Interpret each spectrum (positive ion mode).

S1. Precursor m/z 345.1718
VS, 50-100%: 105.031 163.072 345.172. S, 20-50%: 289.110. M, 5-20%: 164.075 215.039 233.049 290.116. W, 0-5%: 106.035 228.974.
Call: Tentative composition C20H25O5+. This spectrum alone may not be enough to confirm it. RT = 6.5 min

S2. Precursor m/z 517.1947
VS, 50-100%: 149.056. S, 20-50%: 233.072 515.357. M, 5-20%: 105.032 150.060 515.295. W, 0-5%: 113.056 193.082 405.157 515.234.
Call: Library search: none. Candidate ion formulas, none certain: C27H30N2NaO7+ 0.09. RT = 6.5 min

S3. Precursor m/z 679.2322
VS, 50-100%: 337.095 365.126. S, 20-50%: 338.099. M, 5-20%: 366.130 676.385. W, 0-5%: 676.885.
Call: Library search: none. Candidate ion formulas, none certain: C43H35O8+ 0.10. RT = 6.6 min

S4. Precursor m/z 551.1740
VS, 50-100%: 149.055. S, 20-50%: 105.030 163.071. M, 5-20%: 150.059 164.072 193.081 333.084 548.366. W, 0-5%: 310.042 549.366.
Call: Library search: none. Candidate ion formulas, none certain: C21H31N2O15+ 0.10. RT = 6.7 min

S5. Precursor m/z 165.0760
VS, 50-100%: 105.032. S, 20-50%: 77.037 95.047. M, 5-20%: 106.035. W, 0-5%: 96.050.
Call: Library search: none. Candidate ion formulas, none certain: C7H9N4O+ 0.25. RT = 6.8 min

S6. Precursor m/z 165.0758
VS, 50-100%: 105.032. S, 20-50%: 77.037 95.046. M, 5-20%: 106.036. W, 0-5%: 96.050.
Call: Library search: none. Candidate ion formulas, none certain: C7H9N4O+ 0.25. RT = 6.8 min

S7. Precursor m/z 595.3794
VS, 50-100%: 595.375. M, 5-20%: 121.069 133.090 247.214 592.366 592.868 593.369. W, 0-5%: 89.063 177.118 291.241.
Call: Tentative composition C31H56NaO9+. A better scan would help confirm this. RT = 7.0 min

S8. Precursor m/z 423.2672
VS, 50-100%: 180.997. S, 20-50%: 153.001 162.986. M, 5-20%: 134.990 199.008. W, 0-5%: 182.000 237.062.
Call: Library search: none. Candidate ion formulas, none certain: C23H39N2O3S+ 0.17. RT = 7.5 min

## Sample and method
Sample origin: Homo sapiens
MS platform: maXis
Preparation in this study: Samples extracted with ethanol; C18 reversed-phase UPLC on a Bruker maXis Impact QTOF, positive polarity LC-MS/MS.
Method: C18 RP-UPLC maXis Impact positive mode
Clinical group: healthy late preterm infant
Material: oral cavity swab
Repository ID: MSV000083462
